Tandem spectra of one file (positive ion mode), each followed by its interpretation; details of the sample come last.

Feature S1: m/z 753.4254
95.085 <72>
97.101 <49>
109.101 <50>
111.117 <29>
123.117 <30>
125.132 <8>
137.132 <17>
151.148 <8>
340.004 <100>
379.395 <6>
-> Low-mass fragments fit 151.148 C11H19+, 137.132 C10H17+, 125.132 C9H17+, 123.117 C9H15+, 111.117 C8H15+, 109.101 C8H13+, 97.101 C7H13+, 95.085 C7H11+. No confident formula. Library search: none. It comes off at 3845 s.

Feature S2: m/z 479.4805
95.085 <31> <C7H11+>
97.101 <24> <C7H13+>
109.101 <23> <C8H13+>
111.117 <14> <C8H15+>
123.117 <15> <C9H15+>
135.117 <8> <C10H15+>
139.111 <7> <C9H15O+>
149.132 <7> <C11H17+>
425.435 <66> <C28H57O2+>
479.481 <100> <precursor>
-> Tentative composition C32H63O2+. Confidence 0.58. It comes off at 3820 s.

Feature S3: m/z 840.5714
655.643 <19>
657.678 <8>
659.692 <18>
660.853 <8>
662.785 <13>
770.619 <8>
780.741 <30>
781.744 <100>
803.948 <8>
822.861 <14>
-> Tentative composition C46H83NO10P+. It comes off at 3782 s.

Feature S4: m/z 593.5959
309.326 <29> <C20H41N2+>
310.310 <100> <C20H40NO+>
327.336 <47> <C20H43N2O+>
593.597 <2> <precursor>
-> Likely CCCCCCCCCCCCCCCCCC(=O)NCCNC(=O)CCCCCCCCCCCCCCCCC or a close isomer (C38H76N2O2, [M+H]+). Class: Fatty Acyls. Confidence 0.75. It comes off at 3751 s.
Possible structures for C38H76N2O2 [M+H]+ (probability): 0.75 CCCCCCCCCCCCCCCCCC(=O)NCCNC(=O)CCCCCCCCCCCCCCCCC | 0.25 something else

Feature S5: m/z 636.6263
95.086 <17> <C7H11+>
109.101 <12> <C8H13+>
142.159 <100> <C9H20N+>
143.162 <28>
172.169 <30> <C10H22NO+>
184.169 <39> <C11H22NO+>
185.172 <11>
264.268 <20> <C18H34N+>
313.321 <25>
314.325 <24>
-> Likely the lipid Cer 41:1;O2 (C41H81NO3, [M+H]+). Confidence 0.72. It comes off at 3883 s.

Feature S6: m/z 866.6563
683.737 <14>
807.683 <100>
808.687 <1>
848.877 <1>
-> Tentative composition C48H94NNaO8P+. This scan alone may not settle the call. Some main peaks are unassigned, so the spectrum may be mixed. It comes off at 3787 s.

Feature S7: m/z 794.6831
264.225 <49>
282.239 <1>
368.372 <3>
444.314 <1>
602.649 <3>
614.638 <100>
615.360 <3>
616.666 <12>
632.633 <37> <C42H82NO2+>
633.399 <1>
-> Likely the lipid HexCer 42:1;O2 (C48H93NO8, [M+H-H2O]+). Confidence 0.75. It comes off at 3792 s.

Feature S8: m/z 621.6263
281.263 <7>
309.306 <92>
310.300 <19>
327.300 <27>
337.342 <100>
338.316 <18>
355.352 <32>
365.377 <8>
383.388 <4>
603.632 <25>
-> Composition C40H81N2O2+; not identified further. This scan alone may not settle the call. Some main peaks are unassigned, so the spectrum may be mixed. It comes off at 3888 s.

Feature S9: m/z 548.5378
152.086 <2>
265.276 <19>
282.279 <100> <C18H36NO+>
284.307 <88>
296.099 <2>
492.465 <2>
512.541 <2>
518.719 <4>
530.642 <62>
531.703 <5>
-> Tentative composition C36H70NO2+. Confidence 0.55. It comes off at 3871 s.

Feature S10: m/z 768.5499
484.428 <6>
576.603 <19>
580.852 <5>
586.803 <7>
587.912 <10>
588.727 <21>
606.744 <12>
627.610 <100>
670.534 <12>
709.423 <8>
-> Tentative composition C43H79NO8P+. It comes off at 3790 s.

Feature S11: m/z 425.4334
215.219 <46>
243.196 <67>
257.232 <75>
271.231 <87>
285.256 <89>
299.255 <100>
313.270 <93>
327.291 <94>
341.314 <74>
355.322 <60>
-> Tentative composition C28H57O2+. Some main peaks are unassigned, so the spectrum may be mixed. It comes off at 3823 s.

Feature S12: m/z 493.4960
95.085 <43> <C7H11+>
97.101 <36> <C7H13+>
109.101 <35> <C8H13+>
111.117 <20> <C8H15+>
123.117 <20> <C9H15+>
137.132 <11> <C10H17+>
153.127 <11> <C10H17O+>
439.450 <49> <C29H59O2+>
440.454 <100>
493.497 <73> <precursor>
-> Tentative composition C33H65O2+. This ion alone may not settle the call. Confidence 0.62. It comes off at 3894 s.

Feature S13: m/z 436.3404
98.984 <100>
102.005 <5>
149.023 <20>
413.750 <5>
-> Tentative composition C26H46NO4+. Some main peaks are unassigned, so the spectrum may be mixed. It comes off at 3837 s.

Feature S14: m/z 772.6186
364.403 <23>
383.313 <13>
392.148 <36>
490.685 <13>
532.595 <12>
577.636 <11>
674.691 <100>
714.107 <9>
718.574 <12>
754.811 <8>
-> Tentative composition C44H87NO7P+. It comes off at 3819 s.

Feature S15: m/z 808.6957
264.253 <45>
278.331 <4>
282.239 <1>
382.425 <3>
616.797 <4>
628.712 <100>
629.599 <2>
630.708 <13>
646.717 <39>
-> Composition C49H94NO7+; not identified further. This scan alone may not settle the call. It comes off at 3856 s.

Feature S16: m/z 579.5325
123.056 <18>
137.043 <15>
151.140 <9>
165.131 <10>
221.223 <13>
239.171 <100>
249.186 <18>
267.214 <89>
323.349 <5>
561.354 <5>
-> Composition C37H71O4+; not identified further. This scan alone may not settle the call. It comes off at 3792 s.

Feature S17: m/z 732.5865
183.994 <42>
313.265 <6>
364.240 <100>
369.322 <28>
392.293 <18>
420.306 <41>
591.608 <11> <C40H79O2+>
676.285 <16>
713.770 <6>
714.623 <29>
-> Tentative composition C41H83NO7P+. Confidence 0.55. It comes off at 3786 s.

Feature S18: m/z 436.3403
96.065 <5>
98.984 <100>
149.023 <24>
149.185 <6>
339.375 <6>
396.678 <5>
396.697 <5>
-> Tentative composition C26H46NO4+. Some main peaks are unassigned, so the spectrum may be mixed. It comes off at 3737 s.

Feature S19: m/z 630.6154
264.268 <100> <C18H34N+>
265.272 <62>
408.383 <2>
409.387 <1>
630.618 <14> <precursor>
-> Likely formula C42H81NO3 ([M+H-H2O]+, ion C42H80NO2+). Class: Sphingolipids. Confidence 0.84. It comes off at 3775 s.

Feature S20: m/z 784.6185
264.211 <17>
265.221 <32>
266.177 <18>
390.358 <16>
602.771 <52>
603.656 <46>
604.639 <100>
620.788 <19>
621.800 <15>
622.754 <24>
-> Likely the lipid PE 40:1 (C45H88NO8P, [M+H-H2O]+). It comes off at 3740 s.

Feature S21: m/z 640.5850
264.268 <100> <C18H34N+>
266.284 <18> <C18H36N+>
283.263 <5> <C18H35O2+>
284.294 <19> <C18H38NO+>
292.298 <7>
356.347 <6>
395.098 <8>
604.610 <6>
622.612 <67>
636.110 <4>
-> Tentative composition C39H78NO5+. This scan alone may not settle the call. Confidence 0.88. It comes off at 3799 s.

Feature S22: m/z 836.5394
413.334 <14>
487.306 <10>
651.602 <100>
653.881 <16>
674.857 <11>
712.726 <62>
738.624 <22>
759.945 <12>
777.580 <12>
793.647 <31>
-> Composition C46H79NO10P+; not identified further. This scan alone may not settle the call. It comes off at 3892 s.

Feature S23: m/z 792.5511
95.085 <14> <C7H11+>
109.101 <8> <C8H13+>
117.070 <8> <C9H9+>
119.086 <8> <C9H11+>
131.085 <9> <C10H11+>
184.073 <36> <C5H15NO4P+>
264.268 <85> <C18H34N+>
282.279 <8> <C18H36NO+>
341.301 <11>
651.532 <100>
-> Composition C45H79NO8P+; not identified further. Class: Glycerophospholipids. Confidence 1.00. It comes off at 3904 s.

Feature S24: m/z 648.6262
247.183 <1>
264.175 <9>
282.254 <6>
384.395 <5>
426.430 <4> <C27H56NO2+>
618.619 <22> <C41H80NO2+>
630.619 <100> <C42H80NO2+>
631.226 <4>
-> A weak lead: Cer 42:2;O2, C42H81NO3, [M+H]+. Confidence 0.59. It comes off at 3755 s.

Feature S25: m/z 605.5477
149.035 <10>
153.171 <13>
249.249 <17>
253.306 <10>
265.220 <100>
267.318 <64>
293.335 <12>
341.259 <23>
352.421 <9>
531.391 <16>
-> Composition C39H73O4+; not identified further. This scan alone may not settle the call. It comes off at 3804 s.

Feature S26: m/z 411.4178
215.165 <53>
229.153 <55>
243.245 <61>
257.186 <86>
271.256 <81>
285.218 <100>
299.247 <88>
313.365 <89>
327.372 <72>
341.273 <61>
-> Tentative composition C27H55O2+. This scan alone may not settle the call. Some main peaks are unassigned, so the spectrum may be mixed. It comes off at 3749 s.

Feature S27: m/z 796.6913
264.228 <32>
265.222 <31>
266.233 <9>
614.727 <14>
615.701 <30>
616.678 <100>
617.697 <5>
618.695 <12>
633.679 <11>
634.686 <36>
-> Tentative composition C48H92NO7+. The selected precursor is its M+2 isotope peak. It comes off at 3796 s.

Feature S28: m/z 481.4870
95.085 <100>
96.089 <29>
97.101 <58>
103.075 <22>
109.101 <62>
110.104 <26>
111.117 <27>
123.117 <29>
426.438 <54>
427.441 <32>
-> Low-mass fragments fit 123.117 C9H15+, 111.117 C8H15+, 109.101 C8H13+, 103.075 C5H11O2+, 97.101 C7H13+, 95.085 C7H11+. No confident formula. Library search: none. It comes off at 3828 s.

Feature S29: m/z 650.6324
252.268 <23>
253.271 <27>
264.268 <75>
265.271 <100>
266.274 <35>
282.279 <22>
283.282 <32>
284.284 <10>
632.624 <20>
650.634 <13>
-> Tentative composition C42H82NO3+. The selected precursor is its M+2 isotope peak. It comes off at 3769 s.

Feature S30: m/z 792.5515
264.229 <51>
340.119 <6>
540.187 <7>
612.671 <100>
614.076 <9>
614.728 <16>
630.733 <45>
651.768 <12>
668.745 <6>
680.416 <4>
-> Tentative composition C45H79NO8P+. Some main peaks are unassigned, so the spectrum may be mixed. It comes off at 3843 s.

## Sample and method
Source: Mus musculus
Mass spectrometer: LTQ Orbitrap Velos
Preparation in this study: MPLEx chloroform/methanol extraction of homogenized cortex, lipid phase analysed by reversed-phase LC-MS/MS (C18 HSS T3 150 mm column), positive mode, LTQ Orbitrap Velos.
Treatment: mock (PBS)
Time: 2 days
Method: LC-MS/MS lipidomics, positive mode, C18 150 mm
Material: brain cortex
Extract: MPLEx chloroform/methanol, lipid phase
Strain: C57BL/6J
Study: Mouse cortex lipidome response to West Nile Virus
Tags: omics, lipidomics, WNV
Accession: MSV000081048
